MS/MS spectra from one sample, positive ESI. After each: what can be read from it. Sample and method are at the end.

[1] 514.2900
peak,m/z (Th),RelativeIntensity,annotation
1,367.1676,5,
2,366.1644,3,
3,286.1207,5,
4,285.1209,5,
5,269.1115,4,
6,241.1181,3,
7,229.1548,100,C11H21N2O3+
8,211.1086,3,
9,188.0685,3,
10,187.0716,6,C7H11N2O4+
11,183.1486,4,C10H19N2O+
12,159.0766,7,C6H11N2O3+
13,129.1024,3,
14,86.0966,14,C5H12N+
Ion formula probably C23H40N5O8+. Confidence 0.67. RT = 2.3 min

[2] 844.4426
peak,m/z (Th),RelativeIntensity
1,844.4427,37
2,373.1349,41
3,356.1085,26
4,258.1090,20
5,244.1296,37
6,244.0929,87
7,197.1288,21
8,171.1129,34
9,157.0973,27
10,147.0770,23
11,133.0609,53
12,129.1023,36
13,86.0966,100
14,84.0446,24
Fragments with one fitting formula: 171.1129 C8H15N2O2+, 157.0973 C7H13N2O2+, 147.0770 C5H11N2O3+, 129.1023 C6H13N2O+, 86.0966 C5H12N+, 84.0446 C4H6NO+. Commonly read as 86.0966 (leucine or isoleucine immonium), 84.0446 (glutamate or glutamine fragment), though other structures fit. RT = 2.3 min

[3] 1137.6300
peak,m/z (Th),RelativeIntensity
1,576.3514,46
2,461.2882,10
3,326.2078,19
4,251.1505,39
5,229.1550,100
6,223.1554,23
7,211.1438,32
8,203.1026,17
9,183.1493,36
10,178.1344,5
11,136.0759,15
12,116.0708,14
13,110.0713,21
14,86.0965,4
Fragments with one fitting formula: 136.0759 C8H10NO+, 116.0708 C5H10NO2+, 110.0713 C5H8N3+. Commonly read as 136.0759 (tyrosine immonium), 110.0713 (histidine immonium), though other structures fit. RT = 2.3 min

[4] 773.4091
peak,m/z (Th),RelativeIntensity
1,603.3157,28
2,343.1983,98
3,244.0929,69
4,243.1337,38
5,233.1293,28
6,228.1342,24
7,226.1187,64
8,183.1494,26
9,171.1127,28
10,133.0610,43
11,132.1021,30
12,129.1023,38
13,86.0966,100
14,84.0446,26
Fragments with one fitting formula: 171.1127 C8H15N2O2+, 132.1021 C6H14NO2+, 129.1023 C6H13N2O+, 86.0966 C5H12N+, 84.0446 C4H6NO+. Commonly read as 86.0966 (leucine or isoleucine immonium), 84.0446 (glutamate or glutamine fragment), though other structures fit. RT = 2.4 min

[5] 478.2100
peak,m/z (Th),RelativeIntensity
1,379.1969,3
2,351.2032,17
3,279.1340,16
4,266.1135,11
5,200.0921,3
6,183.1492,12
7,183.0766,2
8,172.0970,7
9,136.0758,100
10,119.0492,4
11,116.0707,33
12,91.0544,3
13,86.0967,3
Fragments with one fitting formula: 172.0970 C8H14NO3+, 136.0758 C8H10NO+, 116.0707 C5H10NO2+. Commonly read as 136.0758 (tyrosine immonium), though other structures fit. RT = 2.4 min

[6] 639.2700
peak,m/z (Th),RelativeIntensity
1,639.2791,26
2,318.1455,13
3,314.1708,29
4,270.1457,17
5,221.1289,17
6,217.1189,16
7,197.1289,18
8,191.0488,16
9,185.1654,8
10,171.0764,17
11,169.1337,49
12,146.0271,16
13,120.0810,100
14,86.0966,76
Fragments with one fitting formula: 171.0764 C7H11N2O3+, 169.1337 C9H17N2O+, 120.0810 C8H10N+, 86.0966 C5H12N+. Commonly read as 120.0810 (phenylalanine immonium), 86.0966 (leucine or isoleucine immonium), though other structures fit. Candidate ion formulas, none certain: C29H43N4O10S+ 0.10; C23H44N4NaO15+ 0.08. RT = 2.4 min

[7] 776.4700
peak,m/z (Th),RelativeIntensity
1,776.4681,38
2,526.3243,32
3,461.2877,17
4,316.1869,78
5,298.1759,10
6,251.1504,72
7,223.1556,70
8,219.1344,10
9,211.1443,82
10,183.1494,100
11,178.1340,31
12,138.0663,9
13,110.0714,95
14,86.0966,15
Fragments with one fitting formula: 138.0663 C6H8N3O+, 110.0714 C5H8N3+, 86.0966 C5H12N+. Commonly read as 110.0714 (histidine immonium), 86.0966 (leucine or isoleucine immonium), though other structures fit. RT = 2.6 min

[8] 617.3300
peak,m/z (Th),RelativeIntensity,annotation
1,484.2883,12,C23H40N4O7+•
2,316.1868,80,C14H26N3O5+
3,284.1398,14,C16H18N3O2+
4,274.1373,53,
5,273.1346,64,C14H17N4O2+
6,246.1433,42,
7,245.1405,55,C13H17N4O+
8,229.1554,22,C11H21N2O3+
9,211.1443,67,C11H19N2O2+
10,183.1493,100,C10H19N2O+
11,155.0816,46,C7H11N2O2+
12,127.0867,40,C6H11N2O+
13,120.0810,22,C8H10N+
14,86.0966,25,C5H12N+
Ion C30H45N6O8+, likely [M+H]+ of C30H44N6O8; structure open. Confidence 0.75. RT = 2.6 min

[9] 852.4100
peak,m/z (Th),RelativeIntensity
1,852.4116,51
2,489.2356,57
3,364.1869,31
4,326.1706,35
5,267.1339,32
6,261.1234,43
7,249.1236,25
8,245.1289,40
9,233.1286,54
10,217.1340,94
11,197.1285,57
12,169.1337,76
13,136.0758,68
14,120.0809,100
Fragments with one fitting formula: 169.1337 C9H17N2O+, 136.0758 C8H10NO+, 120.0809 C8H10N+. Commonly read as 136.0758 (tyrosine immonium), 120.0809 (phenylalanine immonium), though other structures fit. RT = 2.6 min

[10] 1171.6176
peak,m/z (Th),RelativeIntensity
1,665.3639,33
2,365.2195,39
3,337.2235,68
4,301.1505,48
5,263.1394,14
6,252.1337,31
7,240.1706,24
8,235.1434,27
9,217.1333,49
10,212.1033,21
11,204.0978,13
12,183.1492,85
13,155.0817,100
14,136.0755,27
Fragments with one fitting formula: 155.0817 C7H11N2O2+, 136.0755 C8H10NO+. Commonly read as 136.0755 (tyrosine immonium), though other structures fit. RT = 3.0 min

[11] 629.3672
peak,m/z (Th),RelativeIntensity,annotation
1,512.2884,7,
2,328.2231,71,C16H30N3O4+
3,302.1496,8,C16H20N3O3+
4,284.1393,12,C16H18N3O2+
5,245.1284,6,C14H17N2O2+
6,231.1706,10,C11H23N2O3+
7,229.1546,8,C11H21N2O3+
8,217.1342,14,C13H17N2O+
9,211.1443,60,C11H19N2O2+
10,183.1493,100,C10H19N2O+
11,155.0816,42,C7H11N2O2+
12,127.0866,40,C6H11N2O+
13,120.0808,17,C8H10N+
14,86.0966,18,C5H12N+
[M+H]+ of C32H48N6O7; a weak lead is CCC(C)C(NC(=O)C1CCCN1C(=O)C(Cc1ccccc1)NC(=O)C1CCCN1C(=O)CN)C(=O)NC(C(=O)O)C(C)C or something close to it. Class: Polypeptides. Confidence 0.52. RT = 3.0 min.
Ranked candidates for C32H48N6O7 [M+H]+: CCC(C)C(NC(=O)C1CCCN1C(=O)C(Cc1ccccc1)NC(=O)C1CCCN1C(=O)CN)C(=O)NC(C(=O)O)C(C)C 42%; CC(C)CC(NC(=O)C1CCCN1C(=O)C(Cc1ccccc1)NC(=O)C1CCCN1C(=O)CN)C(=O)NC(C(=O)O)C(C)C (in silico) 7%; not listed 51%

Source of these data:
Source: Bacillus cereus
MS platform: Q Exactive
Preparation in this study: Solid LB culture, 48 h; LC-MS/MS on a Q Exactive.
Run details: genotype: cesD mutant; time: 48 h; strain: AH187; medium: LB agar
Project: Baccereus
